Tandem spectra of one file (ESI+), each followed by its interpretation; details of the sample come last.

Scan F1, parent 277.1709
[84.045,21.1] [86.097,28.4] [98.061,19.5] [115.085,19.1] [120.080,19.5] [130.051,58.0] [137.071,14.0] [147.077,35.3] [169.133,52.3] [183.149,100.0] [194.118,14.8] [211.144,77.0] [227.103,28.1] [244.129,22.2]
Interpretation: Small ions: 115.085 C5H11N2O+, 86.097 C5H12N+, 84.045 C4H6NO+. Often a marker: 86.097 (leucine or isoleucine immonium), 84.045 (glutamate or glutamine fragment); isomers are possible. tR 2.8 min.

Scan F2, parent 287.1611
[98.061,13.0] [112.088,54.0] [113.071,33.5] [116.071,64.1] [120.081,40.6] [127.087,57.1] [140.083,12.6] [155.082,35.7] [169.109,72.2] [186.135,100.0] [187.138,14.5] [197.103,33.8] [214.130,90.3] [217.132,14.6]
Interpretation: Small ions: 116.071 C5H10NO2+. Candidate ion formulas, none certain: C13H23N2O5+ (score 0.22, explains 87%). tR 2.9 min.

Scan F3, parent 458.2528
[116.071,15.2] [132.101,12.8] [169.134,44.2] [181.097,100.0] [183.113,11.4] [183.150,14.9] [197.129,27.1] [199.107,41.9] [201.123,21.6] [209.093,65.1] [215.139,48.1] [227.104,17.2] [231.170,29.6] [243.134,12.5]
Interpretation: Small ions: 116.071 C5H10NO2+. tR 2.9 min.

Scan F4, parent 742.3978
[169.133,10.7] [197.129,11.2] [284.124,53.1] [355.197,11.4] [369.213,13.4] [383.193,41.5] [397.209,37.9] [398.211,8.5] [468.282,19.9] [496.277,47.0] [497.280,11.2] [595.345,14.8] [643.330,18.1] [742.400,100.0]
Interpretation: Fragment formulas: 643.330 C28H47N6O11+, 197.129 C10H17N2O2+, 169.133 C9H17N2O+. [M+H]+ of C33H55N7O12; a weak lead is CCC(C)C(NC(=O)C(CCC(=O)O)NC(=O)CNC(=O)C1CCCN1C(=O)C(N)C(C)C)C(=O)NC(C(=O)NC(CCC(=O)O)C(=O)O)C(C)C or something close to it. tR 3.0 min.
Structure candidates for C33H55N7O12 [M+H]+, most likely first: CCC(C)C(NC(=O)C(CCC(=O)O)NC(=O)CNC(=O)C1CCCN1C(=O)C(N)C(C)C)C(=O)NC(C(=O)NC(CCC(=O)O)C(=O)O)C(C)C (62%); CC(C)CC(NC(=O)C(CCC(=O)O)NC(=O)CNC(=O)C1CCCN1C(=O)C(N)C(C)C)C(=O)NC(C(=O)NC(CCC(=O)O)C(=O)O)C(C)C (in silico) (3%); none of these (35%)

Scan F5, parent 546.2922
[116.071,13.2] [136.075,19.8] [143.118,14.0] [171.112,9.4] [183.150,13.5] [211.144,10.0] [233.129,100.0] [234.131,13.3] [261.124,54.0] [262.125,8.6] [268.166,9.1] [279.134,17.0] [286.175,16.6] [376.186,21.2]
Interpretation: Assigned ions: 261.124 C14H17N2O3+, 233.129 C13H17N2O2+. [M+H]+ of C27H39N5O7; a weak lead is CC(N)C(=O)NC(C(=O)N1CCCC1C(=O)NC(Cc1ccc(O)cc1)C(=O)N1CCCC1C(=O)O)C(C)C or something close to it. Class: Polypeptides. tR 3.0 min.
Structure candidates for C27H39N5O7 [M+H]+, most likely first: CC(N)C(=O)NC(C(=O)N1CCCC1C(=O)NC(Cc1ccc(O)cc1)C(=O)N1CCCC1C(=O)O)C(C)C (61%); none of these (39%)

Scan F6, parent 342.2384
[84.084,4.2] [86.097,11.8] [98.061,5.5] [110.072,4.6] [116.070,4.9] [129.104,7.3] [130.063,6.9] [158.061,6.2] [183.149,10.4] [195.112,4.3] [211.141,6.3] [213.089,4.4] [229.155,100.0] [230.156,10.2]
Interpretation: [M+H]+ of C17H31N3O4; probably diprotin A, CCC(C)C(N)C(=O)N1CCCC1C(=O)NC(C(=O)O)C(C)CC or a near isomer. tR 3.0 min.
Structure candidates for C17H31N3O4 [M+H]+, most likely first: diprotin A, CCC(C)C(N)C(=O)N1CCCC1C(=O)NC(C(=O)O)C(C)CC (15%); Leu-Pro-Ile, CCC(C)C(NC(=O)C1CCCN1C(=O)C(N)CC(C)C)C(=O)O (3%); none of these (82%)

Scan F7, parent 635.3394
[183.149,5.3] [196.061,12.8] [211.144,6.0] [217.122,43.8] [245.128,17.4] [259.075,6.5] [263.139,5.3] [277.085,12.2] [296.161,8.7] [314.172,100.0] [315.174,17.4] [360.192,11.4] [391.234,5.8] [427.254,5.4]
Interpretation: C30H47N6O9+; most likely C30H46N6O9 as [M+H]+. No structure assigned. tR 3.1 min.
Structure candidates for C30H46N6O9 [M+H]+, most likely first: CC(C)CC(NC(=O)C1CCCN1C(=O)C1CCC(=O)N1)C(=O)N1CCCC1C(=O)N1CCCC1C(=O)NC(C(=O)O)C(C)O (in silico) (10%); CCC(C)C(NC(=O)C1CCCN1C(=O)C1CCC(=O)N1)C(=O)N1CCCC1C(=O)N1CCCC1C(=O)NC(C(=O)O)C(C)O (in silico) (3%); none of these (87%)

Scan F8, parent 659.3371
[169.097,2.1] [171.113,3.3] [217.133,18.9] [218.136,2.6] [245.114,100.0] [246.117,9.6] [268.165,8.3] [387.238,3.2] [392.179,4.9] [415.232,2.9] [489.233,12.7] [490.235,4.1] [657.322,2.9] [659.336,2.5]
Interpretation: [M+H]+ of C32H46N6O9; probably CC(NC(=O)C(N)C(C)C)C(=O)N1CCCC1C(=O)NC(Cc1ccccc1)C(=O)N1CCCC1C(=O)NC(CCC(=O)O)C(=O)O or a near isomer. Class: Carboxylic acids and derivatives. tR 3.2 min.
Structure candidates for C32H46N6O9 [M+H]+, most likely first: CC(NC(=O)C(N)C(C)C)C(=O)N1CCCC1C(=O)NC(Cc1ccccc1)C(=O)N1CCCC1C(=O)NC(CCC(=O)O)C(=O)O (80%); none of these (20%)

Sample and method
Source given for the study: environmental samples
Instrument: maXis
Preparation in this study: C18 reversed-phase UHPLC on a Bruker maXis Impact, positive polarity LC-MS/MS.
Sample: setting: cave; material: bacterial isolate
Dataset: Cave Bacteria Metabolic Profiling
